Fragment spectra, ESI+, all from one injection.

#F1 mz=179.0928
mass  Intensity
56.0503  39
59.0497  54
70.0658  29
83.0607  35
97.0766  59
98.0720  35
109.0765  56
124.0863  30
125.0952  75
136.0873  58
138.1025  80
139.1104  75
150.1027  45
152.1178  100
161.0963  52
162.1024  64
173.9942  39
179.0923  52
Ion formula C8H11N4O+; adduct and structure open. This scan alone may not settle the call. Eluted at 0.3 min.

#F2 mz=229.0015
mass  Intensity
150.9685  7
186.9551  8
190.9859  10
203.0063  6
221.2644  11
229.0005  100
Likely inorganic or metal-containing ion. Confidence 0.65. Eluted at 0.4 min.

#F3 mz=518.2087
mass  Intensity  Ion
69.0341  4
74.0607  11  C3H8NO+
85.0289  10  C4H5O2+
86.0605  21  C4H8NO+
97.0288  3
98.0607  7  C5H8NO+
110.0601  6  C6H8NO+
112.0758  2
127.0390  9  C6H7O3+
140.0704  5  C7H10NO2+
145.0499  2
158.0810  9  C7H12NO3+
176.0918  100  C7H14NO4+
356.1543  12
Ion formula probably C19H36NO15+. Confidence 0.56. Eluted at 0.8 min.

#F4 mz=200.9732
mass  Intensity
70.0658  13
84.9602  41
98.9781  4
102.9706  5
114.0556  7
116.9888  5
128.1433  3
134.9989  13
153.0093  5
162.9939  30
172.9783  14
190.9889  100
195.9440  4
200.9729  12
Probably not a sample metabolite as such: calcium adduct ion, CaC8H3NO3+. Confidence 0.93. Eluted at 0.8 min.

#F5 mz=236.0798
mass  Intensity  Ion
139.8254  3
149.0112  100  C5H6KN2O+ loss of C4H9NO
162.0432  27  C6H9KN3+ loss of C3H6O2
176.0583  24  C7H11KN3+ loss of C2H4O2
177.0659  8
184.9413  6
192.0894  7  C8H15KN3+ loss of CO2
202.9513  5
212.9351  12
224.2565  4
230.9470  6
236.0794  43  C9H15KN3O2+ precursor
Ion formula probably C9H15KN3O2+. Another ion of the same compound would help confirm this. Confidence 0.70. Eluted at 0.9 min.

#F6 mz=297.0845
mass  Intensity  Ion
54.0477  3
73.0434  4
73.0473  17
91.0579  18
128.0113  26
170.0813  42  C8H12NO3+
196.8477  4
208.0371  100  C11H7NNaO2+ loss of C3H7NO2
219.7551  5
225.0431  9
235.0837  4
261.0630  8
265.0203  6
266.9991  23
279.0740  46  C14H12N2NaO3+ loss of H2O
281.0526  12
283.0303  66
297.0851  55  C14H14N2NaO4+ precursor
Ion formula probably C14H14N2NaO4+. Confidence 0.71. Eluted at 0.9 min.

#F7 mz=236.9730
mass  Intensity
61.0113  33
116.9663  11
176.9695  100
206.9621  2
Likely inorganic or metal-containing ion. Confidence 0.80. Eluted at 1.0 min.

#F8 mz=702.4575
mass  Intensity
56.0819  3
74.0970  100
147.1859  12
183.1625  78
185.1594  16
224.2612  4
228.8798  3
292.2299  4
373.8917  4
Low-mass fragments fit 74.0970 C4H12N+. Formula candidates: C40H64NO9+ (score 0.40, explains 53%). Eluted at 1.1 min.

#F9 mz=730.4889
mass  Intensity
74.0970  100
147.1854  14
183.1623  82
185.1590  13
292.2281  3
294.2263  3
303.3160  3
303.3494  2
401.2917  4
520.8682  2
Formula candidates: C42H68NO9+ (score 0.61, explains 63%). If right, neutral C42H67NO9, [M+H]+. Under C42H68NO9+: assigned ions: 401.2917 C22H41O6+, 74.0970 C4H12N+. Eluted at 1.1 min.

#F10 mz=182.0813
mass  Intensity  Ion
80.9456  6
91.0548  8  C7H7+ benzyl/tropylium
95.0497  5  C6H7O+ from *c1ccc(O)cc1
116.9664  14
119.0494  29  C8H7O+ loss of CH5NO2
123.0442  47  C7H7O2+ loss of C2H5NO
130.9820  15
136.0758  100  C8H10NO+ tyrosine immonium
144.0016  3
144.9976  9
147.0441  19  C9H7O2+ loss of H2O + NH3
154.0726  9
156.9975  7
159.0132  77
165.0547  34  C9H9O3+ loss of NH3
175.0080  4
Likely Tyrosine, NC(Cc1ccc(O)cc1)C(=O)O (C9H11NO3, [M+H]+). Likely class: Carboxylic acids and derivatives. Confidence 0.87. Eluted at 1.2 min.
Ranked candidates for C9H11NO3 [M+H]+: Tyrosine, NC(Cc1ccc(O)cc1)C(=O)O: 0.87; other: 0.13

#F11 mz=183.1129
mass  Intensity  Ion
57.0341  6  C3H5O+
74.0969  5  C4H12N+
102.9486  7
105.0338  6  C7H5O+ loss of C2H10N2O
113.9641  11
116.9661  9
130.9819  25
132.9582  7
138.0783  6
144.9976  99
150.0789  29  C8H10N2O+•
153.0662  15  C7H9N2O2+ loss of C2H6
153.1022  9  C8H13N2O+ loss of CH2O
155.9750  17
165.1023  44  C9H13N2O+ loss of H2O
168.0893  100  C8H12N2O2+•
177.9559  6
183.1133  47  C9H15N2O2+ precursor
Ion formula probably C9H15N2O2+. The call may need more than this one scan. Confidence 0.75. Eluted at 1.3 min.

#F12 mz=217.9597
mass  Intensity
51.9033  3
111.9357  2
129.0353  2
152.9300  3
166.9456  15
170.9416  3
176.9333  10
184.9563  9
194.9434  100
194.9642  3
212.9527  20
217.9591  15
Likely inorganic or metal-containing ion. Confidence 0.80. Eluted at 1.4 min.

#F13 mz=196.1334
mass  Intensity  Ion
55.9350  9
57.0342  9  C3H5O+
116.9661  11
120.0812  20  C8H10N+ loss of C3H8O2
130.9821  6
132.0811  4  C9H10N+ loss of C2H8O2
133.0887  18
134.0963  37  C9H12N+ loss of C2H6O2
151.0995  26  C9H13NO+•
152.1070  9  C9H14NO+ loss of C2H4O
154.9815  5
160.1113  8
172.9924  94
178.1227  33  C11H16NO+ loss of H2O
183.9124  5
190.9846  18
192.9636  9
196.1332  100  C11H18NO2+ precursor
Ion formula C11H18NO2+; adduct and structure open. Confidence 1.00. Eluted at 1.7 min.

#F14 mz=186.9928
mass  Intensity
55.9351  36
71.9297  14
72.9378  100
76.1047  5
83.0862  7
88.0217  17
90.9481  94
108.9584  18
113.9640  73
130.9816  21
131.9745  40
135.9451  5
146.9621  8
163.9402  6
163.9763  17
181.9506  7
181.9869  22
Likely inorganic or metal-containing ion. Confidence 0.80. Eluted at 2.2 min.

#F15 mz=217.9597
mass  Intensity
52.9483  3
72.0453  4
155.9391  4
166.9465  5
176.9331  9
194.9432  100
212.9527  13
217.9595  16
Likely inorganic or metal-containing ion. Confidence 0.80. Eluted at 5.1 min.

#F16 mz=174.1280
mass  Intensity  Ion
57.0704  6  C4H9+
72.9375  3
89.9643  4
92.0071  2
117.9585  4
118.0655  10  C8H8N+ loss of C4H8
121.8615  2
132.0808  27  C9H10N+ loss of C3H6
135.9693  3
144.0799  4
145.0882  6  C10H11N+•
158.0967  5  C11H12N+ loss of CH4
159.1044  9  C11H13N+•
174.1277  100  C12H16N+ precursor
Tentatively 2,2,4-Trimethyl-1,2-dihydroquinoline, CC1=CC(C)(C)Nc2ccccc21 (C12H15N, [M+H]+). Confidence 0.59. Eluted at 5.3 min.
Ranked candidates for C12H15N [M+H]+: 2,2,4-Trimethyl-1,2-dihydroquinoline, CC1=CC(C)(C)Nc2ccccc21: 0.59; 3-tert-butyl-1H-indole, CC(C)(C)c1c[nH]c2ccccc12: 0.06; 2-tert-butyl-3H-indole, CC(C)(C)C1=Nc2ccccc2C1: 0.04; other: 0.31

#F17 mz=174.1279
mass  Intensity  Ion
89.9641  3
117.9583  2
118.0651  7  C8H8N+ loss of C4H8
127.1089  2
132.0810  22  C9H10N+ loss of C3H6
144.0805  4  C10H10N+ loss of C2H6
145.0886  5  C10H11N+•
158.0968  2  C11H12N+ loss of CH4
159.1043  10  C11H13N+•
169.0346  3
174.1279  100  C12H16N+ precursor
Tentatively 2,2,4-Trimethyl-1,2-dihydroquinoline, CC1=CC(C)(C)Nc2ccccc21 (C12H15N, [M+H]+). Confidence 0.56. Eluted at 8.0 min.
Ranked candidates for C12H15N [M+H]+: 2,2,4-Trimethyl-1,2-dihydroquinoline, CC1=CC(C)(C)Nc2ccccc21: 0.56; 3-tert-butyl-1H-indole, CC(C)(C)c1c[nH]c2ccccc12: 0.06; 2-tert-butyl-3H-indole, CC(C)(C)C1=Nc2ccccc2C1: 0.04; other: 0.34

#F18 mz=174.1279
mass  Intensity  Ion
57.0705  3  C4H9+
116.0908  2
118.0652  7  C8H8N+ loss of C4H8
132.0809  28  C9H10N+ loss of C3H6
144.0810  4  C10H10N+ loss of C2H6
145.0887  5  C10H11N+•
146.0961  2  C10H12N+ loss of C2H4
158.0967  2  C11H12N+ loss of CH4
159.1044  10  C11H13N+•
169.0348  3
174.1279  100  C12H16N+ precursor
Likely 2,2,4-Trimethyl-1,2-dihydroquinoline, CC1=CC(C)(C)Nc2ccccc21 (C12H15N, [M+H]+). Likely class: Quinolines and derivatives. Confidence 0.86. Eluted at 10.5 min.
Ranked candidates for C12H15N [M+H]+: 2,2,4-Trimethyl-1,2-dihydroquinoline, CC1=CC(C)(C)Nc2ccccc21: 0.86; other: 0.14

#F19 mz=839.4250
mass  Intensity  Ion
66.0306  1
121.0615  1
235.8148  1
311.7739  1
347.0952  3  C12H20NaO10+
509.1453  2
515.3191  28  C25H48NaO9+
558.6327  1
677.3708  19
804.2855  1
839.4238  100  C37H68NaO19+ precursor
Ion C37H68NaO19+, likely [M+Na]+ of C37H68O19; structure open. Likely class: Glycerolipids. Another ion of the same compound would help confirm this. Confidence 0.81. Eluted at 10.9 min.

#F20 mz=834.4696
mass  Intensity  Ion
61.0291  13  C2H5O2+
71.0861  20  C5H11+
81.0703  9  C6H9+
83.0859  11  C6H11+
85.0290  27  C4H5O2+
85.1017  16  C6H13+
91.0395  29  C3H7O3+
95.0859  19  C7H11+
97.0287  10  C5H5O2+
109.1010  8  C8H13+
123.1165  7  C9H15+
127.0390  11  C6H7O3+
145.0493  17  C6H9O4+
163.0598  21  C6H11O5+
239.2370  33  C16H31O+
257.2469  7
313.2736  100
331.2829  11
Ion C37H72NO19+, likely [M+NH4]+ of C37H68O19; structure open. Likely class: Glycerolipids. Confidence 0.85. Eluted at 10.9 min.

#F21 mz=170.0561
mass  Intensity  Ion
53.0029  6  C3HO+
56.0139  15  C2H2NO+
58.0658  26  C3H8N+
69.9930  12  C2NO2+
84.0449  87  C4H6NO+ loss of C2H2N2O2
87.0194  91  C2H3N2O2+ loss of C4H5NO
92.0499  14
93.0578  13
99.0195  3
114.1278  4
127.0502  40  C5H7N2O2+ loss of HNCO
128.9507  6
130.0248  48  C3H4N3O3+ loss of C3H4
142.0246  4
146.9609  6
146.9821  3
164.9842  7
170.0561  100  C6H8N3O3+ precursor
Ion C6H8N3O3+, likely [M+H]+ of C6H7N3O3; structure open. Confidence 0.86. Eluted at 11.0 min.
Ranked candidates for C6H7N3O3 [M+H]+: 6-prop-2-enoxy-1H-1,3,5-triazine-2,4-dione, C=CCOc1nc(=O)[nH]c(=O)[nH]1: 0.12; 1-prop-2-enyl-1,3,5-triazinane-2,4,6-trione, C=CCn1c(=O)[nH]c(=O)[nH]c1=O: 0.12; other: 0.76

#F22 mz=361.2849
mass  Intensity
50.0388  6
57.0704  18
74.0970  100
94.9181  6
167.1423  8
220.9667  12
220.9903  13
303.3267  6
Formula candidates: C22H37N2O2+ (score 0.62, explains 45%). If right, neutral C22H36N2O2, [M+H]+. Under C22H37N2O2+: main product ions: 74.0970 C4H12N+, 57.0704 C4H9+. Eluted at 11.2 min.

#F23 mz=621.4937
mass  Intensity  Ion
55.0550  23  C4H7+
57.0705  23  C4H9+
67.0549  40  C5H7+
69.0705  53  C5H9+
71.0499  14  C4H7O+
71.0861  17  C5H11+
81.0704  87  C6H9+
83.0861  74  C6H11+
95.0860  100  C7H11+
97.1016  77  C7H13+
109.1015  70  C8H13+
111.1171  37  C8H15+
121.1017  14  C9H13+
123.1171  36  C9H15+
135.1169  14  C10H15+
137.1325  20  C10H17+
387.3989  27
405.4092  50
[M+H]+ of C34H68O9; a weak lead is CC(O)CC(O)CCCCCCCCCCCCCCCCCCCCCC(O)CCOC1OC(CO)C(O)C(O)C1O or something close to it. Likely class: Fatty Acyls. Confidence 0.50. Eluted at 12.1 min.
Ranked candidates for C34H68O9 [M+H]+: CC(O)CC(O)CCCCCCCCCCCCCCCCCCCCCC(O)CCOC1OC(CO)C(O)C(O)C1O: 0.50; other: 0.50

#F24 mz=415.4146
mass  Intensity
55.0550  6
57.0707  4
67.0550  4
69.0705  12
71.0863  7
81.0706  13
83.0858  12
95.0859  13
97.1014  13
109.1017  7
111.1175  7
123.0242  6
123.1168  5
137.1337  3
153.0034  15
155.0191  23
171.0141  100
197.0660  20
Ion formula C26H55O3+; adduct and structure open. This scan alone may not settle the call. Much of the strong signal is not assigned to this ion. Eluted at 12.3 min.

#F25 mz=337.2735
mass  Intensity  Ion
55.0549  36  C4H7+
57.0342  37  C3H5O+
67.0549  80  C5H7+
69.0705  60  C5H9+
79.0549  21  C6H7+
81.0704  100  C6H9+
83.0861  46  C6H11+
93.0704  24  C7H9+
95.0860  99  C7H11+
97.1017  25  C7H13+
107.0860  21  C8H11+
109.1016  47  C8H13+
121.1015  19  C9H13+
123.1170  26  C9H15+
133.1013  14  C10H13+
147.1170  13  C11H15+
263.2358  16
337.2736  59  C21H37O3+ precursor
Probably MG 18:2, C21H38O4, as [M+H-H2O]+. Confidence 0.70. Eluted at 12.8 min.

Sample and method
Organism or sample type: Tolypothrix tenuis SAG 94.79
Instrument: Q Exactive HF
Setting: shaking flask culture
Material: cell pellet
Extract: 80% methanol
Study: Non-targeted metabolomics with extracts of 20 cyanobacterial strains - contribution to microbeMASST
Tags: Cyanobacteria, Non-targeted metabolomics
